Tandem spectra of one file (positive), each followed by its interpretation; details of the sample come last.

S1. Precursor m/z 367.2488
- STRONG, > 10 %: 275.2007 [C18H27O2+ (loss of C3H8O3)] 149.0963 [C10H13O+] 107.0856 [C8H11+] 349.2375 [C21H33O4+ (loss of H2O)] 79.0545 [C6H7+] 133.1016 [C10H13+] 93.0701 [C7H9+] 119.0856 [C9H11+] 105.0702 [C8H9+] 81.0700 [C6H9+] 83.0494 [C5H7O+] 125.0962 [C8H13O+] 147.1168 [C11H15+] 257.1904 [C18H25O+ (loss of C3H10O4)] 109.1016 [C8H13+] 189.1126 [C9H17O4+ (loss of C12H18O)] 97.1015 [C7H13+] 121.1013 [C9H13+]
Call: A weak lead: MG 18:4;O, C21H34O5, [M+H]+. Confidence 0.71. Elutes at 5.0 min.

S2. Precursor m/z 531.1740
- STRONG, > 10 %: 485.1697 [C26H26N2NaO6+ (loss of CH2O2)] 353.1273 [C21H18N2NaO2+ (loss of C6H10O6)] 291.0382 [C14H8N2NaO4+] 249.0282 140.0684 [C5H11NNaO2+] 231.0179 219.0177 251.0952 [C16H13NO2+•] 237.0284 98.9756 158.9968 170.9967
- WEAK, ≤ 10 %: 110.9755 141.0716 189.0068 128.9865 371.1371 93.0700
Call: Best ion formula, uncertain: C27H28N2NaO8+. This ion alone may not settle the call. Confidence 0.61. Elutes at 3.1 min.

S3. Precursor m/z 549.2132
- STRONG, > 10 %: 153.0548 [C8H9O3+] 339.1234 [C20H19O5+] 307.0960 [C19H15O4+] 174.0670 [C11H10O2+•] 251.1085 209.0810 [C11H13O4+] 167.0707 [C9H11O3+] 216.0784 [C13H12O3+•] 229.0860 [C14H13O3+] 111.0441 [C6H7O2+] 264.0785 [C17H12O3+•] 340.1311 [C20H20O5+•] 119.0494 [C8H7O+] 125.0597 [C7H9O2+] 161.0597 [C10H9O2+]
- WEAK, ≤ 10 %: 151.0756 [C9H11O2+] 309.1122 [C19H17O4+] 279.1024 [C18H15O3+]
Call: Best ion formula, uncertain: C31H33O9+. Confidence 0.74. Elutes at 3.2 min.

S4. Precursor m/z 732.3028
- STRONG, > 10 %: 177.0547 [C10H9O3+] 145.0285 [C9H5O2+] 137.0598 [C8H9O2+]
- WEAK, ≤ 10 %: 117.0336 [C8H5O+] 203.1067 [C13H15O2+] 327.1585 189.0906 247.0591 295.1337 163.0753 151.0756 89.0387 149.0598 175.0761
Call: Tentatively COc1cc(C=CC(=O)OCC(Cc2ccc(O)c(OC)c2)C(COC(=O)C=Cc2ccc(O)c(OC)c2)Cc2ccc(O)c(OC)c2)ccc1O (C40H42O12, [M+NH4]+). Class: Dibenzylbutane lignans. Confidence 0.65. Elutes at 4.8 min.
Ranked candidates for C40H42O12 [M+NH4]+: COc1cc(C=CC(=O)OCC(Cc2ccc(O)c(OC)c2)C(COC(=O)C=Cc2ccc(O)c(OC)c2)Cc2ccc(O)c(OC)c2)ccc1O 65%; COc1ccc(C=CC(=O)OCC(Cc2ccc(O)c(OC)c2)C(COC(=O)C=Cc2ccc(O)c(OC)c2)Cc2ccc(O)c(OC)c2)cc1O 7%; other 28%

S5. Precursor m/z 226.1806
- STRONG, > 10 %: 226.1802 [C13H24NO2+ precursor] 180.1747 [C12H22N+ (loss of CH2O2)] 163.1482 [C12H19+ (loss of CH5NO2)] 162.0074 84.9598 81.0701 [C6H9+ (loss of C7H15NO2)] 83.0856 [C6H11+ (loss of C7H13NO2)] 95.0855 [C7H11+ (loss of C6H13NO2)] 107.0855 [C8H11+ (loss of C5H13NO2)] 121.1012 [C9H13+ (loss of C4H11NO2)] 143.9969 97.1011 [C7H13+ (loss of C6H11NO2)] 181.1589 [C12H21O+ (loss of CH3NO)] 93.0700 [C7H9+ (loss of C6H15NO2)] 198.1850 [C12H24NO+ (loss of CO)]
- WEAK, ≤ 10 %: 208.1699 [C13H22NO+ (loss of H2O)] 173.1330 [C13H17+ (loss of 2 H2O + NH3)] 124.1119 [C8H14N+ (loss of C5H10O2)]
Call: Best ion formula, uncertain: C13H24NO2+. Confidence 0.80. Elutes at 3.7 min.

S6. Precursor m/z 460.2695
- STRONG, > 10 %: 133.0649 [C9H9O+] 281.1384 [C15H21O5+ (loss of C11H17NO)] 119.0855 [C9H11+] 113.0599 [C6H9O2+] 263.1273 [C15H19O4+ (loss of C11H19NO2)]
- WEAK, ≤ 10 %: 131.0703 95.0492 195.2051 260.3149 139.9684
Call: Best ion formula, uncertain: C26H38NO6+. Confidence 0.84. Elutes at 5.0 min.

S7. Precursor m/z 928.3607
- STRONG, > 10 %: 177.0547 [C10H9O3+] 137.0599 [C8H9O2+] 145.0285 [C9H5O2+] 341.1376 [C20H21O5+] 323.1275 [C20H19O4+] 187.0755 [C12H11O2+] 355.1194 [C23H17NO3+•]
- WEAK, ≤ 10 %: 325.1063 [C19H17O5+] 291.1007 [C19H15O3+] 201.0548 [C12H9O3+] 311.1267 217.0864 189.0911 179.0703 175.0756 337.1093 535.1816 305.0798
Call: Likely formula C46H54O19 ([M+NH4]+, ion C46H58NO19+). Confidence 0.77. Elutes at 2.8 min.

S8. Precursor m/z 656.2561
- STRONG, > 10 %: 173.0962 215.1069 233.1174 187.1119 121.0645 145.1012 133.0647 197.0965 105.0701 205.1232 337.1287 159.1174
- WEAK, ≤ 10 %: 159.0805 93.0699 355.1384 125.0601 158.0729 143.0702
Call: Formula candidates: C30H42NO15+ (95% of fragment height). Top candidate: [M+NH4]+ of C30H38O15. If C30H42NO15+: assigned ions: 355.1384 C17H23O8+, 337.1287 C17H21O7+, 233.1174 C14H17O3+, 215.1069 C14H15O2+, 205.1232 C13H17O2+, 197.0965 C14H13O+, 187.1119 C13H15O+, 173.0962 C12H13O+, 159.1174 C12H15+, 159.0805 C11H11O+, 145.1012 C11H13+, 133.0647 C9H9O+, 125.0601 C7H9O2+, 121.0645 C8H9O+, 105.0701 C8H9+, 93.0699 C7H9+. Elutes at 3.3 min.

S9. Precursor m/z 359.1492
- STRONG, > 10 %: 137.0597 [C8H9O2+] 175.0753 [C11H11O2+ (loss of C9H12O4)] 161.0599 [C10H9O2+ (loss of C10H14O4)] 149.0598 [C9H9O2+]
- WEAK, ≤ 10 %: 193.0856 [C11H13O3+ (loss of C9H10O3)] 251.1075 [C17H15O2+ (loss of C3H8O4)] 187.0755 [C12H11O2+ (loss of C8H12O4)] 133.0647 [C9H9O+] 279.1004 311.1277 [C19H19O4+ (loss of CH4O2)] 105.0701 162.0677 121.0648 145.0649 91.0543 205.0861 122.0361 119.0487
Call: Tentatively COc1cc(C(O)C(CO)Oc2ccc(C=CCO)cc2OC)ccc1O or a related isomer (C20H24O7, [M+H-H2O]+). Confidence 0.52. Elutes at 3.0 min.
Ranked candidates for C20H24O7 [M+H-H2O]+: COc1cc(C(O)C(CO)Oc2ccc(C=CCO)cc2OC)ccc1O 35%; other 65%

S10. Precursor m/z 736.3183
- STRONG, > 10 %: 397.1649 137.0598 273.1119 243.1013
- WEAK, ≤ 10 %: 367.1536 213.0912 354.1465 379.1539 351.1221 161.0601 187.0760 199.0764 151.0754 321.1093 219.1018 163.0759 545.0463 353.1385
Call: Formula candidates: C36H50NO15+ (89% of fragment height). If C36H50NO15+: main product ions: 397.1649 C23H25O6+, 379.1539 C23H23O5+, 367.1536 C22H23O5+, 273.1119 C16H17O4+, 243.1013 C15H15O3+, 213.0912 C14H13O2+, 137.0598 C8H9O2+. Elutes at 2.7 min.

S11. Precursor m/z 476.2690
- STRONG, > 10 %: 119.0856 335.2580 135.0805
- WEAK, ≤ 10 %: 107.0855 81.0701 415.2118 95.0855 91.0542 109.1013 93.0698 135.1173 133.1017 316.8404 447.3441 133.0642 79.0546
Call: Low-mass fragments fit 135.0805 C9H11O+, 119.0856 C9H11+, 107.0855 C8H11+, 81.0701 C6H9+. Formula candidates: C23H42NO7S+ (87% of fragment height). Elutes at 4.8 min.

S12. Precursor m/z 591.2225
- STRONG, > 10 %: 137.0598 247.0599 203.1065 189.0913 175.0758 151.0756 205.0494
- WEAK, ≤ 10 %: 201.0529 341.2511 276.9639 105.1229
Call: Low-mass fragments fit 151.0756 C9H11O2+, 137.0598 C8H9O2+. Elutes at 4.8 min.

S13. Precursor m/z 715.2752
- STRONG, > 10 %: 177.0548 [C10H9O3+] 145.0285 [C9H5O2+] 137.0598 [C8H9O2+]
- WEAK, ≤ 10 %: 203.1069 [C13H15O2+] 117.0336 [C8H5O+] 163.0760 [C10H11O2+] 189.0914 247.0616 327.1594 295.1321 151.0753 89.0383 149.0601 536.5769 353.0995 324.2118 289.0269 77.0338
Call: Best ion formula, uncertain: C40H43O12+. Class: Dibenzylbutane lignans. Confidence 0.88. Elutes at 4.8 min.

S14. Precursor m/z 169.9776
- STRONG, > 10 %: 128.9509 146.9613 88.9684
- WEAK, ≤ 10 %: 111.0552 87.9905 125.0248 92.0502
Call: Reads as inorganic or metal-containing ion. Confidence 0.80. Elutes at 5.0 min.

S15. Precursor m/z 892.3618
- STRONG, > 10 %: 215.1070 [C14H15O2+] 173.0962 [C12H13O+] 233.1172 [C14H17O3+] 341.1383 [C20H21O5+] 187.1119 [C13H15O+] 323.1277 [C20H19O4+] 137.0599 [C8H9O2+] 187.0754 [C12H11O2+] 145.1010 [C11H13+] 121.0647 [C8H9O+] 337.1283 [C17H21O7+] 217.0865 [C13H13O3+] 205.1222 [C13H17O2+] 197.0964 [C14H13O+] 133.0649 [C9H9O+] 291.1011 [C19H15O3+] 311.1305 [C22H17NO+•] 105.0699 [C8H9+]
Call: Best ion formula, uncertain: C43H58NO19+. This scan alone may not settle the call. Confidence 0.79. Elutes at 3.3 min.

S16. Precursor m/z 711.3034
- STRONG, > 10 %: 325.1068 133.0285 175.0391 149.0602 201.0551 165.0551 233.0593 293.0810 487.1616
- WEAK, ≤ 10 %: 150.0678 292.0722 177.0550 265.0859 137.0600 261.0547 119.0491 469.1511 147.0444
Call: Low-mass fragments fit 137.0600 C8H9O2+. Formula candidates: C38H47O13+ (100% of fragment height). Elutes at 3.1 min.

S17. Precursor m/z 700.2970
- STRONG, > 10 %: 153.0546 [C8H9O3+] 325.1071 [C19H17O5+] 357.1336 [C20H21O6+] 134.0811 [C5H12NO3+] 247.0966 [C14H15O4+] 111.0443 [C6H7O2+]
- WEAK, ≤ 10 %: 369.1339 [C21H21O6+] 387.1457 297.1123 [C18H17O4+] 125.0597 [C7H9O2+] 339.1229 [C20H19O5+] 269.1161 121.0284 [C7H5O2+] 147.0439 253.0859 307.0957 93.0336 370.1416
Call: Best ion formula, uncertain: C36H46NO13+. This ion alone may not settle the call. Confidence 0.51. Elutes at 2.7 min.

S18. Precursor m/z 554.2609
- STRONG, > 10 %: 151.0391 [C8H7O3+] 169.0496 [C8H9O4+] 313.0914 [C14H17O8+]
- WEAK, ≤ 10 %: 207.1381 [C13H19O2+] 295.0807 [C14H15O7+] 125.0599 149.0962 189.1266 123.0805 183.1494 81.0337 109.0284 95.0855 111.0438 342.2347
Call: Likely formula C27H36O11 ([M+NH4]+, ion C27H40NO11+). Class: Tannins. Confidence 0.87. Elutes at 3.0 min.
Ranked candidates for C27H36O11 [M+NH4]+: COc1cc(C(=O)OCC2OC(OC(C)C=CC3(O)C(C)=CC(=O)CC3(C)C)C(O)C(O)C2O)ccc1O (in silico) 12%; COc1cc(C(=O)OCC2OC(OC(C)C=CC3C4(C)COC3(C)CC(=O)C4)C(O)C(O)C2O)ccc1O (in silico) 3%; other 85%

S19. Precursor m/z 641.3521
- STRONG, > 10 %: 641.3518 [C31H54NaO12+ precursor] 333.0791 [C11H18NaO10+] 335.0952 [C11H20NaO10+]
- WEAK, ≤ 10 %: 148.1144 81.9165 165.2041 392.3115 79.1007 140.0564 203.0530
Call: Best ion formula, uncertain: C31H54NaO12+. Class: Prenol lipids. Confidence 0.77. Elutes at 3.6 min.

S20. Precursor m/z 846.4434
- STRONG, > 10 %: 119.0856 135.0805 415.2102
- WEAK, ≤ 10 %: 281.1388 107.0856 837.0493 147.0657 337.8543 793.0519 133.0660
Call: Low-mass fragments fit 135.0805 C9H11O+, 119.0856 C9H11+. Elutes at 4.8 min.

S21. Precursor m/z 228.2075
- STRONG, > 10 %: 183.1492 [C10H19N2O+ (loss of C2H7N)] 156.1384 [C9H18NO+ (loss of C3H8N2)] 161.0219 179.9893
Call: Best ion formula, uncertain: C12H26N3O+. This scan alone may not settle the call. Confidence 0.84. Elutes at 2.9 min.

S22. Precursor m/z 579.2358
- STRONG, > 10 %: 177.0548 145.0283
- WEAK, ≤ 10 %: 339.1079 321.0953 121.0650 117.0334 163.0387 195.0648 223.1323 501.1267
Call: Formula candidates: C29H40O10P+ (96% of fragment height). Elutes at 2.9 min.

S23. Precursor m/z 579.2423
- STRONG, > 10 %: 177.0547 [C10H9O3+] 145.0285 [C9H5O2+]
- WEAK, ≤ 10 %: 321.0973 [C16H17O7+] 339.1076 [C16H19O8+] 117.0334 121.0649 223.1321
Call: Best ion formula, uncertain: C29H39O12+. Confidence 0.50. Elutes at 2.9 min.

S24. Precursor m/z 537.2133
- STRONG, > 10 %: 137.0597 [C8H9O2+] 175.0755 [C11H11O2+] 297.1117 [C18H17O4+] 265.0854 [C17H13O3+] 161.0599 [C10H9O2+]
- WEAK, ≤ 10 %: 285.1129 [C17H17O4+] 309.1122 [C19H17O4+] 277.0863 [C18H13O3+] 193.0856 [C11H13O3+] 187.0752 [C12H11O2+] 303.1006 237.0914 [C16H13O2+] 283.0969 [C17H15O4+] 471.1809 249.0908 321.1116 147.0804 253.0858
Call: Likely formula C30H32O9 ([M+H]+, ion C30H33O9+). Confidence 0.74. Elutes at 3.5 min.
Ranked candidates: COc1cc(C2Oc3c(OC)cc(C4Oc5c(OC)cc(C=CCO)cc5C4CO)cc3C2CO)ccc1O as [M+H]+ 14%; COc1cc(C(O)C(CO)Oc2ccc(C3Oc4c(OC)cc(C=CCO)cc4C3CO)cc2OC)ccc1O as [M+H-H2O]+ 8%; other 78%

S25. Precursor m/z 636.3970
- STRONG, > 10 %: 109.1012 [C8H13+] 149.1326 [C11H17+] 127.1118 [C8H15O+] 85.0285 [C4H5O2+] 145.0497 [C6H9O4+] 203.1796 [C15H23+] 121.1012 [C9H13+] 81.0702 [C6H9+] 97.0286 [C5H5O2+] 107.0856 [C8H11+] 271.2430 [C20H31+] 127.0393 [C6H7O3+] 95.0855 [C7H11+] 93.0698 [C7H9+] 115.0392 [C5H7O3+] 135.1169 [C10H15+] 259.0816 [C11H15O7+] 187.1487 [C14H19+]
Call: Likely formula C31H54O12 ([M+NH4]+, ion C31H58NO12+). Confidence 0.83. Elutes at 3.6 min.

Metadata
Organism: Cucumis melo
Instrument: Q Exactive
This injection: treatment: uninoculated control; material: stem 1
Study: bacterized plants
Tags: Bacterized plants
Accession: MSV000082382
